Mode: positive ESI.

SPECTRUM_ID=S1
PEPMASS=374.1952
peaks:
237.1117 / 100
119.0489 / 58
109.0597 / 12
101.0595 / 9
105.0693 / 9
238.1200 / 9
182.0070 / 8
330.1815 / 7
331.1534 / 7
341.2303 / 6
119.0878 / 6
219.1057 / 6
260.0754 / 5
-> Tentative composition C21H28NO5+. Another ion of the same compound would help confirm this. Retention 5.5 min.
Peaks: 101.0595 C5H9O2+; 105.0693 C8H9+; 119.0489 C8H7O+; 182.0070 C7H4NO5+; 237.1117 C13H17O4+; 331.1534 C19H23O5+ (loss of C2H5N)

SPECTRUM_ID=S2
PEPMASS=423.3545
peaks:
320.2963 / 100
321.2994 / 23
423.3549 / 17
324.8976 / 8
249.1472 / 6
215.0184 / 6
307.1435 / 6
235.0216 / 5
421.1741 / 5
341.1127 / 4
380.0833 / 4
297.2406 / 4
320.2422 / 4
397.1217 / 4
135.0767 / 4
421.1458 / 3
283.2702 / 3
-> Tentative composition C25H47N2O3+. This scan alone may not settle the call. Retention 5.7 min.
Structure candidates for C25H46N2O3 [M+H]+, most likely first: CCCCCC=CCC=CCCCCCCCC(=O)NCCC[N+](C)(C)CC(=O)[O-] (28%); not listed (72%)
Peaks: 297.2406 C18H33O3+; 320.2963 C21H38NO+; 423.3549 C25H47N2O3+ precursor

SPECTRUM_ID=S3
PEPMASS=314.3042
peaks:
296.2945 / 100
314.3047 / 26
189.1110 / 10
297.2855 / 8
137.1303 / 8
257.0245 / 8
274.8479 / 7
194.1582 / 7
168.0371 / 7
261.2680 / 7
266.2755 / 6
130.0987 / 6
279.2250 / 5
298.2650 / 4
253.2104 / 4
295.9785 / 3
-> Ion C19H40NO2+, likely [M+H]+ of C19H39NO2; structure open. Retention 5.7 min.
Peaks: 296.2945 C19H38NO+ (loss of H2O); 314.3047 C19H40NO2+ precursor

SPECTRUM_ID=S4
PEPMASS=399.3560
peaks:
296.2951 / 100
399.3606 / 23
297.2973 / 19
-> Likely pendecamaine, CCCCCCCCCCCCCCCC(=O)NCCC[N+](C)(C)CC(=O)[O-] or a close isomer (C23H46N2O3, [M+H]+). Retention 5.8 min.
Structure candidates for C23H46N2O3 [M+H]+, most likely first: pendecamaine, CCCCCCCCCCCCCCCC(=O)NCCC[N+](C)(C)CC(=O)[O-] (80%); not listed (20%)
Peaks: 296.2951 C19H38NO+; 399.3606 C23H47N2O3+ precursor

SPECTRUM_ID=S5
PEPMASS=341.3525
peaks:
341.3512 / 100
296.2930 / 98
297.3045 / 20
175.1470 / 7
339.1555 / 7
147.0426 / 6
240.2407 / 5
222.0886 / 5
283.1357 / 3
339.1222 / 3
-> Ion C21H45N2O+, likely [M+H]+ of C21H44N2O; structure open. Likely class: Fatty Acyls. This scan alone may not settle the call. Retention 5.8 min.
Structure candidates for C21H44N2O [M+H]+, most likely first: N-[3-(dimethylamino)propyl]hexadecanamide, CCCCCCCCCCCCCCCC(=O)NCCCN(C)C (43%); N-[2-(dimethylamino)ethyl]heptadecanamide, CCCCCCCCCCCCCCCCC(=O)NCCN(C)C (3%); not listed (54%)
Peaks: 175.1470 C13H19+; 296.2930 C19H38NO+ (loss of C2H7N); 341.3512 C21H45N2O+ precursor

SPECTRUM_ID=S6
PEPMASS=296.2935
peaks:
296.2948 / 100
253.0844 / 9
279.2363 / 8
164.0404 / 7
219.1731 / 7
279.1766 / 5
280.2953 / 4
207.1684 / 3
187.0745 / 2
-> Tentative composition C19H38NO+. This scan alone may not settle the call. Retention 5.8 min.

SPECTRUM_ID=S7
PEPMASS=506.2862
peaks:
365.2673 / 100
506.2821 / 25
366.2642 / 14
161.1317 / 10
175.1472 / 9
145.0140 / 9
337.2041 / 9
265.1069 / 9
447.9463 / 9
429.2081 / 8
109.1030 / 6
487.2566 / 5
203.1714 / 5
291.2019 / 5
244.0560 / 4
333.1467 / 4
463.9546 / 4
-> Tentative composition C24H45NO8P+. Retention 5.9 min.
Peaks: 145.0140 C5H5O5+; 161.1317 C12H17+; 175.1472 C13H19+; 244.0560 C6H15NO7P+; 265.1069 C14H17O5+; 333.1467 C15H26O6P+; 365.2673 C22H37O4+; 366.2642 C21H36NO4+; 506.2821 C24H45NO8P+ precursor

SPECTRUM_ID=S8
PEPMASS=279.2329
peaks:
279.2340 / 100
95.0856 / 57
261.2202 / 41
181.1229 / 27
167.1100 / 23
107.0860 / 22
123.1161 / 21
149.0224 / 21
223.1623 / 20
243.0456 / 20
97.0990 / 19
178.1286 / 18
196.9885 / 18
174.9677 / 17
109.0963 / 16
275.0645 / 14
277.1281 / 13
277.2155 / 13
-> Tentative composition C18H31O2+. Retention 5.9 min.

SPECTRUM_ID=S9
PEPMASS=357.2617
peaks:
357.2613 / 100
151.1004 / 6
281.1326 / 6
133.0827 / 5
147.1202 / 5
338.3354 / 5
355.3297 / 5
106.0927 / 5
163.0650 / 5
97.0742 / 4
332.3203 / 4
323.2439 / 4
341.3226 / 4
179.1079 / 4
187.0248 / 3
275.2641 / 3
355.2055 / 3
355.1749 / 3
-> Ion formula C18H38NaO5+; adduct and structure open. Another ion of the same compound would help confirm this. Retention 5.9 min.

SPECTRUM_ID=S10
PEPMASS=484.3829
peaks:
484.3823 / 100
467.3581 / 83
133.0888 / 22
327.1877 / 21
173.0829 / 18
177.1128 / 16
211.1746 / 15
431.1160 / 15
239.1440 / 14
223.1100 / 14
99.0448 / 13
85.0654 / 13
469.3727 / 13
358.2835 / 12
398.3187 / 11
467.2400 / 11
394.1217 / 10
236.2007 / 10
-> Ion formula C24H54NO8+; adduct and structure open. This scan alone may not settle the call. Retention 5.9 min.

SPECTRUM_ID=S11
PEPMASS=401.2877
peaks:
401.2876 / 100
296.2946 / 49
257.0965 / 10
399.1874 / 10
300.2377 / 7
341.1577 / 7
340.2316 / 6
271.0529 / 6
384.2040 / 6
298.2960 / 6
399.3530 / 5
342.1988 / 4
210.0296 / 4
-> Tentative composition C20H42NaO6+. Another ion of the same compound would help confirm this. Retention 5.9 min.

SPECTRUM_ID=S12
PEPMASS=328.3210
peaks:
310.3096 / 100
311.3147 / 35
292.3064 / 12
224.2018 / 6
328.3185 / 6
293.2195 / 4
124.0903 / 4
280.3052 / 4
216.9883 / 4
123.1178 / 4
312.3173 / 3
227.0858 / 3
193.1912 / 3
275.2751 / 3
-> Ion C20H42NO2+, likely [M+H]+ of C20H41NO2; structure open. Retention 6.0 min.
Structure candidates for C20H41NO2 [M+H]+, most likely first: N,N-Dimethylsphingosine, CCCCCCCCCCCCCC=CC(O)C(CO)N(C)C (10%); 2-(methylamino)nonadec-4-ene-1,3-diol, CCCCCCCCCCCCCCC=CC(O)C(CO)NC (5%); not listed (85%)
Peaks: 310.3096 C20H40NO+ (loss of H2O); 328.3185 C20H42NO2+ precursor

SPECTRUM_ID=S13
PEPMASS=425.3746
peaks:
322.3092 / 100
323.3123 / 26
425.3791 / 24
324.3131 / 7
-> [M+H]+ of C25H48N2O3; a weak lead is CCCCCCCCC=CCCCCCCCC(=O)NCCC[N+](C)(C)CC(=O)[O-] or something close to it. Retention 6.0 min.
Structure candidates for C25H48N2O3 [M+H]+, most likely first: CCCCCCCCC=CCCCCCCCC(=O)NCCC[N+](C)(C)CC(=O)[O-] (69%); not listed (31%)
Peaks: 322.3092 C21H40NO+

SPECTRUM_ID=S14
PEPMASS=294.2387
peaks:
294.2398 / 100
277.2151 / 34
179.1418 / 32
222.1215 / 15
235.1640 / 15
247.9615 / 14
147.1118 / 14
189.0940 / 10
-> Ion formula C16H33NNaO2+; adduct and structure open. Another ion of the same compound would help confirm this. Retention 6.1 min.

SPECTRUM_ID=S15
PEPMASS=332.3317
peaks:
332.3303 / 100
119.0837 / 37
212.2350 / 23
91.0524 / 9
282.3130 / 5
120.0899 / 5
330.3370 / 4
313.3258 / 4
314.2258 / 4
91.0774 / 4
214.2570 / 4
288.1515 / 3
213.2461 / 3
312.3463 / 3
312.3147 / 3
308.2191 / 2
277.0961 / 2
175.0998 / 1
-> Ion formula C23H42N+; adduct and structure open. This scan alone may not settle the call. Retention 6.1 min.

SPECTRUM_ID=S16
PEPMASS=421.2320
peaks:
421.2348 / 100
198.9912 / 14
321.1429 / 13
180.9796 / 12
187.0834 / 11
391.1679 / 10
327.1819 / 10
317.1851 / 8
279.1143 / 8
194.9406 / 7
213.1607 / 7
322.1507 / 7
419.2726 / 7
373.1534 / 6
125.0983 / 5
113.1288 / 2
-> Ion formula C18H39NaO7P+; adduct and structure open. This scan alone may not settle the call. Retention 6.1 min.

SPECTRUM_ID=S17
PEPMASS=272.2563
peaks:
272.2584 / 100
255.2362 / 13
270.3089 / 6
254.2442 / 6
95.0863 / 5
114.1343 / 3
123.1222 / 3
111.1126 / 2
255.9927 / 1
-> Tentative composition C16H34NO2+. This scan alone may not settle the call. Retention 6.1 min.

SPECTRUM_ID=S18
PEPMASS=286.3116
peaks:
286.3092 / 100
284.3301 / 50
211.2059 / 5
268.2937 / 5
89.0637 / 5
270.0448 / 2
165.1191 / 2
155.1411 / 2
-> Ion formula C18H40NO+; adduct and structure open. This scan alone may not settle the call. Retention 6.1 min.

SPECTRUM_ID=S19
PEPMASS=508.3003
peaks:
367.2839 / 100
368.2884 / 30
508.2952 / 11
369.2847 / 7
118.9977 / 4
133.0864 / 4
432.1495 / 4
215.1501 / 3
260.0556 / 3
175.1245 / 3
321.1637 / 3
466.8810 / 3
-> Tentative composition C24H47NO8P+. Likely class: Glycerophospholipids. Retention 6.2 min.
Peaks: 367.2839 C22H39O4+

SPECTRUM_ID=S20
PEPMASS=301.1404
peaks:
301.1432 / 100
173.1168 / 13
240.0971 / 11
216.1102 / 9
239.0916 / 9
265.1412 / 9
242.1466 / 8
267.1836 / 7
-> Tentative composition C16H22NaO4+. Retention 6.2 min.

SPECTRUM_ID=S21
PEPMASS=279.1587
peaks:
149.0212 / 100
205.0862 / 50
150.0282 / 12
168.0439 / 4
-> Ion formula C16H23O4+; adduct and structure open. This scan alone may not settle the call. Much of the strong signal is not assigned to this ion. Retention 6.3 min.

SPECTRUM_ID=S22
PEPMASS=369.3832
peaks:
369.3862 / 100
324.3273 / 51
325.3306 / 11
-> Ion C23H49N2O+, likely [M+H]+ of C23H48N2O; structure open. This scan alone may not settle the call. Retention 6.3 min.
Structure candidates for C23H48N2O [M+H]+, most likely first: Stearamidopropyl dimethylamine, CCCCCCCCCCCCCCCCCC(=O)NCCCN(C)C (31%); N-[3-(dimethylamino)propyl]-16-methylheptadecanamide, CC(C)CCCCCCCCCCCCCCC(=O)NCCCN(C)C (15%); not listed (54%)
Peaks: 324.3273 C21H42NO+ (loss of C2H7N); 369.3862 C23H49N2O+ precursor

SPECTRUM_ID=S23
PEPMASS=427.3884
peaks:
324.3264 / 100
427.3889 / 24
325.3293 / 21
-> [M+H]+ of C25H50N2O3; a weak lead is carboxymethyl-dimethyl-[3-(octadecanoylamino)propyl]azanium, CCCCCCCCCCCCCCCCCC(=O)NCCC[N+](C)(C)CC(=O)[O-] or something close to it. Retention 6.4 min.
Structure candidates for C25H50N2O3 [M+H]+, most likely first: carboxymethyl-dimethyl-[3-(octadecanoylamino)propyl]azanium, CCCCCCCCCCCCCCCCCC(=O)NCCC[N+](C)(C)CC(=O)[O-] (69%); CC(C)CCCCCCCCCCCCCCC(=O)NCCC[N+](C)(C)CC(=O)[O-] (6%); not listed (25%)
Peaks: 324.3264 C21H42NO+; 427.3889 C25H51N2O3+ precursor

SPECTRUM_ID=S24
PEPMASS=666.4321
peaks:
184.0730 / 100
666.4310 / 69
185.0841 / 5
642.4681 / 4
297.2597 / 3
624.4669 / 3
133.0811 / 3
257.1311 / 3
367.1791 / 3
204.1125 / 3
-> Tentative composition C33H65NO10P+. Likely class: Glycerophospholipids. Retention 6.4 min.
Peaks: 184.0730 C5H15NO4P+; 666.4310 C33H65NO10P+ precursor

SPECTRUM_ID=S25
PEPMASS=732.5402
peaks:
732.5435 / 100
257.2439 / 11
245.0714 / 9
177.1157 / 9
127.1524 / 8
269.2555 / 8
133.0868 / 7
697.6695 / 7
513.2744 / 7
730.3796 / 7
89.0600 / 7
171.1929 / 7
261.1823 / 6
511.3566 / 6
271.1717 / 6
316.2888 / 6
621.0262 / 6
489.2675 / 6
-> Tentative composition C36H78NO13+. This scan alone may not settle the call. Retention 6.5 min.

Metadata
Organism: Homo sapiens
Acquired on: maXis
Preparation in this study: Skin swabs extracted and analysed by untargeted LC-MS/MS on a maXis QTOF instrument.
Clinical group: healthy
Material: skin swab
Title: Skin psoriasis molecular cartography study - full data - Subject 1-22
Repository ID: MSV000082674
